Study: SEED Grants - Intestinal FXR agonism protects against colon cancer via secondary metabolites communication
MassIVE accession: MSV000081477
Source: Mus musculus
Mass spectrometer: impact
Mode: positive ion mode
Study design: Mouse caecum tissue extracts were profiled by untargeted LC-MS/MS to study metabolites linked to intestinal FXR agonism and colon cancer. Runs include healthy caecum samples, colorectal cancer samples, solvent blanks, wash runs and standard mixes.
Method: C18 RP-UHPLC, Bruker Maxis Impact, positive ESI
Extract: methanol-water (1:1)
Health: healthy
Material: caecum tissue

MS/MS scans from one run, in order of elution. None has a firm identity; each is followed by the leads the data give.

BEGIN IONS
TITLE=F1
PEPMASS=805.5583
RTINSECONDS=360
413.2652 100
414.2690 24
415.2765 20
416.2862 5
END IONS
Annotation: Best ion formula, uncertain: C48H78NaO8+. This ion alone may not settle the call.
Assigned peaks: 413.2652 C24H38NaO4+

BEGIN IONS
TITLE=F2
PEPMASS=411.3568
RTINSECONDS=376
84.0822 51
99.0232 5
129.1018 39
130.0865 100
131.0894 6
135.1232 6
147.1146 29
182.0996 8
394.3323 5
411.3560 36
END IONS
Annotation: Ion C24H47N2O3+, likely [M+H]+ of C24H46N2O3; structure open. Likely class: Carboxylic acids and derivatives. A better scan would help confirm this.
Assigned peaks: 411.3560 C24H47N2O3+ precursor; 394.3323 C24H44NO3+; 130.0865 C6H12NO2+; 129.1018 C6H13N2O+

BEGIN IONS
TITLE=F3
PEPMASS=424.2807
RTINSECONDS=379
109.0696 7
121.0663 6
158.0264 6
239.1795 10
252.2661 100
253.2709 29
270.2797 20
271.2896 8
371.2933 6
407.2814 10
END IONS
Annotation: Best ion formula, uncertain: C20H43NO6P+.

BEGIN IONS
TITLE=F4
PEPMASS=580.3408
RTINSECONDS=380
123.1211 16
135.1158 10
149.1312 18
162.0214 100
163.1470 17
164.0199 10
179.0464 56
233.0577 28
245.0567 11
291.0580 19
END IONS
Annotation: Best ion formula, uncertain: C30H50N3O6S+.
Candidates for C30H49N3O6S [M+H]+, with the chance of each: CC(C)=CCCC(C)=CCCC(C)=CCCC(C)=CCNC(CCC(=O)NC(CS)C(=O)NCC(=O)O)C(=O)O (0.30); CC(C)=CCCC(C)=CCCC(C)=CCCC(C)=CCSCC(NC(=O)CCC(N)C(=O)O)C(=O)NCC(=O)O (0.09); other (0.61)
Assigned peaks: 291.0580 C17H11N2OS+; 163.1470 C12H19+; 162.0214 C5H8NO3S+; 135.1158 C10H15+

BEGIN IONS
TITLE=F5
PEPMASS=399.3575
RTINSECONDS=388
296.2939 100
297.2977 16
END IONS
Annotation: Likely pendecamaine, CCCCCCCCCCCCCCCC(=O)NCCC[N+](C)(C)CC(=O)[O-] or a close isomer (C23H46N2O3, [M+H]+). Likely class: Carboxylic acids and derivatives.
Candidates for C23H46N2O3 [M+H]+, with the chance of each: pendecamaine, CCCCCCCCCCCCCCCC(=O)NCCC[N+](C)(C)CC(=O)[O-] (0.80); other (0.20)
Assigned peaks: 296.2939 C19H38NO+

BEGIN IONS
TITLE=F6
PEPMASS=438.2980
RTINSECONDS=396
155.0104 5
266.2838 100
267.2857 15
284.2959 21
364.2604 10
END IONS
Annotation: Probably LPE O-16:1, C21H44NO6P, as [M+H]+. A better scan would help confirm this.
Assigned peaks: 364.2604 C18H39NO4P+; 266.2838 C18H36N+; 155.0104 C3H8O5P+

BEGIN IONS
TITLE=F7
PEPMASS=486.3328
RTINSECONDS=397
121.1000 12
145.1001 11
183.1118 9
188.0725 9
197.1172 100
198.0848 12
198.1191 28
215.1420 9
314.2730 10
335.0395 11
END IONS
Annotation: Best ion formula, uncertain: C28H44N3O4+. A better scan would help confirm this.
Assigned peaks: 215.1420 C15H19O+; 197.1172 C11H17O3+; 183.1118 C9H15N2O2+; 145.1001 C11H13+

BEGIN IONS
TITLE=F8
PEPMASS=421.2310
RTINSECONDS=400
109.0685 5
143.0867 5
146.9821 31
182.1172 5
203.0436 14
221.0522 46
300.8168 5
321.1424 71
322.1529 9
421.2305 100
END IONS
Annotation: Tentatively Tri(butoxyethyl)phosphate, CCCCOCCOP(=O)(OCCOCCCC)OCCOCCCC (C18H39O7P, [M+Na]+).
Candidates for C18H39O7P [M+Na]+, with the chance of each: Tri(butoxyethyl)phosphate, CCCCOCCOP(=O)(OCCOCCCC)OCCOCCCC (0.64); other (0.36)
Assigned peaks: 421.2305 C18H39NaO7P+ precursor; 321.1424 C12H27NaO6P+; 203.0436 C6H13NaO4P+; 146.9821 C2H5NaO4P+

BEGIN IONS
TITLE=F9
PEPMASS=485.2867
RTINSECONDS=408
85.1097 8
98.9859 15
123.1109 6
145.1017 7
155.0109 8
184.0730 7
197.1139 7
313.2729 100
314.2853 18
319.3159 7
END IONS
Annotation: Probably LPG 16:0, C22H45O9P, as [M+H]+.
Assigned peaks: 313.2729 C19H37O3+; 155.0109 C3H8O5P+; 145.1017 C11H13+

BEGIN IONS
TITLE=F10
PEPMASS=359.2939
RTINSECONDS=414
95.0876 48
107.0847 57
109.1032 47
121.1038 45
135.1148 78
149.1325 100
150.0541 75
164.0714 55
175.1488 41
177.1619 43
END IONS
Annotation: Ion formula C24H39O2+; adduct and structure open. Some main peaks are unassigned, so the spectrum may be mixed.

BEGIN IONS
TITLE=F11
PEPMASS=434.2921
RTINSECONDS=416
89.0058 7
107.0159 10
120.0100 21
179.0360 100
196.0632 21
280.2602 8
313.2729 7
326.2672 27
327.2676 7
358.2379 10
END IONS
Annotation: Ion formula C22H44NO5S+; adduct and structure open.

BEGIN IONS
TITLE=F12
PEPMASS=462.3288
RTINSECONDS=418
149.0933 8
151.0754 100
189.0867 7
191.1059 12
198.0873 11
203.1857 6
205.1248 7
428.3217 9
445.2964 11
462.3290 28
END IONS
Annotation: Ion C24H45N3NaO4+, likely [M+Na]+ of C24H45N3O4; structure open. This ion alone may not settle the call.
Assigned peaks: 462.3290 C24H45N3NaO4+ precursor; 198.0873 C8H12N3O3+; 191.1059 C12H15O2+; 189.0867 C7H13N2O4+; 151.0754 C9H11O2+; 149.0933 C8H14NaO+

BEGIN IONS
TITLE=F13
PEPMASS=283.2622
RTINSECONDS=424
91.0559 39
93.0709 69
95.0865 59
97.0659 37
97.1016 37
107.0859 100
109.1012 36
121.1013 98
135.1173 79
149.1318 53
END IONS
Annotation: Ion C18H35O2+, likely [M+H]+ of C18H34O2; structure open.
Assigned peaks: 149.1318 C11H17+; 135.1173 C10H15+; 121.1013 C9H13+; 109.1012 C8H13+; 107.0859 C8H11+; 97.1016 C7H13+

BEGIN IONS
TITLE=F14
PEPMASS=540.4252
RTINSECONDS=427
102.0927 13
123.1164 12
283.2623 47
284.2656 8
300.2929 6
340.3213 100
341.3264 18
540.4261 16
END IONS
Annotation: Ion C31H58NO6+, likely [M+H]+ of C31H57NO6; structure open.
Candidates for C31H57NO6 [M+H]+, with the chance of each: CCCCCCCCCCCCCCCC(=O)OCCN1C(C)(C)CC(OC(=O)CCC(=O)O)CC1(C)C (in silico) (0.23); other (0.77)
Assigned peaks: 540.4261 C31H58NO6+ precursor; 340.3213 C21H42NO2+; 283.2623 C18H35O2+; 123.1164 C9H15+

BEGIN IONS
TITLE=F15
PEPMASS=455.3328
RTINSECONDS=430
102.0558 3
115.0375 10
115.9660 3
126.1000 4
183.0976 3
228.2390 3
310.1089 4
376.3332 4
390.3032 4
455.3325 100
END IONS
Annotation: Best ion formula, uncertain: C24H48NaO6+. A better scan would help confirm this.

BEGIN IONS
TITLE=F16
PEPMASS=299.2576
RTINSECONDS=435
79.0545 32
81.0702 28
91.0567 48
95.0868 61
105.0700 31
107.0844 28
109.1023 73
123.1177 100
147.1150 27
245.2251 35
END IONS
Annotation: Ion formula C18H35O3+; adduct and structure open. A better scan would help confirm this.

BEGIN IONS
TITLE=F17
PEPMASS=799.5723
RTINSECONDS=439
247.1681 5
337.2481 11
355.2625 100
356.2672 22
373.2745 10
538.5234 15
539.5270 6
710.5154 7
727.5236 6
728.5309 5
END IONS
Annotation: Ion C48H79O9+, likely [M+H]+ of C48H78O9; structure open. A better scan would help confirm this.
Candidates for C48H78O9 [M+H]+, with the chance of each: CC(CCC(=O)OC1CCC2(C)C(C1)CC(O)C1C2CC(O)C2(C)C(C(C)CCC(=O)O)CCC12)C1CCC2C3C(O)CC4CC(O)CCC4(C)C3CC(O)C12C (0.24); CC(CCC(=O)OC(=O)CCC(C)C1CCC2C3C(O)CC4CC(O)CCC4(C)C3CC(O)C12C)C1CCC2C3C(O)CC4CC(O)CCC4(C)C3CC(O)C12C (0.04); other (0.72)
Assigned peaks: 373.2745 C24H37O3+; 355.2625 C24H35O2+; 247.1681 C16H23O2+

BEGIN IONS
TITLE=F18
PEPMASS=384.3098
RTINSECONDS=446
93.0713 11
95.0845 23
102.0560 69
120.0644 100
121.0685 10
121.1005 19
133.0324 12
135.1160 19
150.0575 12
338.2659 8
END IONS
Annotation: Ion formula C22H42NO4+; adduct and structure open. A better scan would help confirm this.
Assigned peaks: 135.1160 C10H15+; 121.1005 C9H13+; 120.0644 C4H10NO3+; 95.0845 C7H11+

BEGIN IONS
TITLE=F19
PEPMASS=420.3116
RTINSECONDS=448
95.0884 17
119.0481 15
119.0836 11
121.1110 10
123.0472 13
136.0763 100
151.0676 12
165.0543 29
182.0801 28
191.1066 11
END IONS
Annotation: Tentatively Tyr-C16:0, CCCCCCCCCCCCCCCC(=O)NC(Cc1ccc(O)cc1)C(=O)O or a related isomer (C25H41NO4, [M+H]+). Likely class: Carboxylic acids and derivatives.
Candidates for C25H41NO4 [M+H]+, with the chance of each: Tyr-C16:0, CCCCCCCCCCCCCCCC(=O)NC(Cc1ccc(O)cc1)C(=O)O (0.37); other (0.63)
Assigned peaks: 191.1066 C12H15O2+; 182.0801 C9H12NO3+; 165.0543 C9H9O3+; 136.0763 C8H10NO+; 119.0481 C8H7O+

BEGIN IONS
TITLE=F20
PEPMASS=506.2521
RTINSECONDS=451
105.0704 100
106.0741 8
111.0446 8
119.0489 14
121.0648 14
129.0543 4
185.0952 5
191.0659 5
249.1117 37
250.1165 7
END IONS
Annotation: Tentatively Cc1ccc(C2OCC(C3OC(c4ccc(C)cc4)OC4COC(c5ccc(C)cc5)OC43)O2)cc1 or a related isomer (C30H32O6, [M+NH4]+).
Candidates for C30H32O6 [M+NH4]+, with the chance of each: Cc1ccc(C2OCC(C3OC(c4ccc(C)cc4)OC4COC(c5ccc(C)cc5)OC43)O2)cc1 (0.19); other (0.81)
Assigned peaks: 249.1117 C14H17O4+; 185.0952 C13H13O+; 129.0543 C6H9O3+; 121.0648 C8H9O+; 119.0489 C8H7O+; 111.0446 C6H7O2+; 105.0704 C8H9+

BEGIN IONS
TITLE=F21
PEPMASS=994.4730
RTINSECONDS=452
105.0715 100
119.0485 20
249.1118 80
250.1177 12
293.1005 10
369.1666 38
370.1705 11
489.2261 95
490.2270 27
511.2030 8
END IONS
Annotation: Ion C60H68NO12+, likely [2M+NH4]+ of C30H32O6; structure open. This ion alone may not settle the call.
Assigned peaks: 511.2030 C39H27O+; 489.2261 C30H33O6+; 293.1005 C15H17O6+; 249.1118 C14H17O4+; 119.0485 C8H7O+

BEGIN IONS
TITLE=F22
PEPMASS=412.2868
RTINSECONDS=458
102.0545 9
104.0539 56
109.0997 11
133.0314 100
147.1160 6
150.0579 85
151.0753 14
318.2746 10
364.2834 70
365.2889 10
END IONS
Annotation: Tentatively the lipid FA 18:2 amide of methionine (C23H41NO3S, [M+H]+).
Assigned peaks: 364.2834 C22H38NO3+; 151.0753 C9H11O2+; 150.0579 C5H12NO2S+; 147.1160 C11H15+; 133.0314 C5H9O2S+; 102.0545 C4H8NO2+

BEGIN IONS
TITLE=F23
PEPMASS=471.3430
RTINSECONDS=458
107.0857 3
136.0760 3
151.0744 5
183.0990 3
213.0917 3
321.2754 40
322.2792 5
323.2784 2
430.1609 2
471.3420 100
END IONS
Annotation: Small ions: 136.0760 C8H10NO+, 107.0857 C8H11+.

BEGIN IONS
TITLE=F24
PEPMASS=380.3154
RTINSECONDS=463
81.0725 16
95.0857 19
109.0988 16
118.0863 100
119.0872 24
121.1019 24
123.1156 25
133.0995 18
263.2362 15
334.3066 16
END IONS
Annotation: Tentatively the lipid FA 18:2 amide of valine (C23H41NO3, [M+H]+). A better scan would help confirm this.
Assigned peaks: 263.2362 C18H31O+; 121.1019 C9H13+; 118.0863 C5H12NO2+; 95.0857 C7H11+

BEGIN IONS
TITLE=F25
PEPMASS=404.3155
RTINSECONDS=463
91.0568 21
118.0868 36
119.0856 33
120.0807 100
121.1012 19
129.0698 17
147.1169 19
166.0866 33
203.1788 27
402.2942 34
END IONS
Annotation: Likely Phe-C16:0, CCCCCCCCCCCCCCCC(=O)NC(Cc1ccccc1)C(=O)O or a close isomer (C25H41NO3, [M+H]+).
Candidates for C25H41NO3 [M+H]+, with the chance of each: Phe-C16:0, CCCCCCCCCCCCCCCC(=O)NC(Cc1ccccc1)C(=O)O (0.24); other (0.76)
Assigned peaks: 203.1788 C15H23+; 166.0866 C9H12NO2+; 147.1169 C11H15+; 129.0698 C10H9+; 121.1012 C9H13+; 120.0807 C8H10N+; 119.0856 C9H11+; 118.0868 C5H12NO2+

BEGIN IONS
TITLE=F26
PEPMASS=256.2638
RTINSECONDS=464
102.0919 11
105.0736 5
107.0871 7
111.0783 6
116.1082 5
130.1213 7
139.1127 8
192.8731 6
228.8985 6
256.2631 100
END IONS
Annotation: Best ion formula, uncertain: C16H34NO+. A better scan would help confirm this.

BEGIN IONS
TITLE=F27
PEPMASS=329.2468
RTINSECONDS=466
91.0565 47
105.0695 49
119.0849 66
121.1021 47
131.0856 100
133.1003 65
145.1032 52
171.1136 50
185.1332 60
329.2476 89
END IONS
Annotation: Ion formula C22H33O2+; adduct and structure open. A better scan would help confirm this.

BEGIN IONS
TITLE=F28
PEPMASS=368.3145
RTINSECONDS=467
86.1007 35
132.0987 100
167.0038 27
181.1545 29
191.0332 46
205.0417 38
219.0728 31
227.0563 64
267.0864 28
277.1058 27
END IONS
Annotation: Ion formula C22H42NO3+; adduct and structure open. A better scan would help confirm this.

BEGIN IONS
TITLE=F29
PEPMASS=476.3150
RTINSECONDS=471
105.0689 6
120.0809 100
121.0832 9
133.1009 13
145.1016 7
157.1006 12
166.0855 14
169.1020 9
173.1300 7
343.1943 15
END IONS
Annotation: Probably FA 22:6 amide of phenylalanine, C31H41NO3, as [M+H]+.
Assigned peaks: 343.1943 C24H25NO+•; 166.0855 C9H12NO2+; 157.1006 C12H13+; 145.1016 C11H13+; 133.1009 C10H13+; 120.0809 C8H10N+; 105.0689 C8H9+

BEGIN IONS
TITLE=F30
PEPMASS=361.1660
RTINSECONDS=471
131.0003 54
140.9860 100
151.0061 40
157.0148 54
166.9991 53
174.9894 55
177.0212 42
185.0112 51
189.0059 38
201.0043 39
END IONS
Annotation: Reads as metal adduct ion.

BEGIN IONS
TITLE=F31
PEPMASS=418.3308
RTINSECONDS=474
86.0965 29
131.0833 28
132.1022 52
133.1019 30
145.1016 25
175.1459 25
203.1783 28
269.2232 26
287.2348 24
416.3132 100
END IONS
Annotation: Best ion formula, uncertain: C26H44NO3+. A better scan would help confirm this.

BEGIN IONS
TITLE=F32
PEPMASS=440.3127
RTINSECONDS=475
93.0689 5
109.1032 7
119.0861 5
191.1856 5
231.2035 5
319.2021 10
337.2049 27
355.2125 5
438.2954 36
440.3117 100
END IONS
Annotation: Best ion formula, uncertain: C26H43NNaO3+. This ion alone may not settle the call.

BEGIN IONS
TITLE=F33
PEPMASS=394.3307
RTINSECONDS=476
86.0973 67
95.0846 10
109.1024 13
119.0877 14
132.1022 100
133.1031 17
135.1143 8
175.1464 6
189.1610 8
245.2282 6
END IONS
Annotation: Probably FA 18:2 amide of leucine, C24H43NO3, as [M+H]+.
Assigned peaks: 132.1022 C6H14NO2+; 95.0846 C7H11+; 86.0973 C5H12N+

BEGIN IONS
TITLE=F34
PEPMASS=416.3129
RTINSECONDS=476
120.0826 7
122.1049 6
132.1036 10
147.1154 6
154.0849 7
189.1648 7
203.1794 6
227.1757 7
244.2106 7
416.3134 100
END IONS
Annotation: Ion formula C24H43NNaO3+; adduct and structure open. This ion alone may not settle the call.
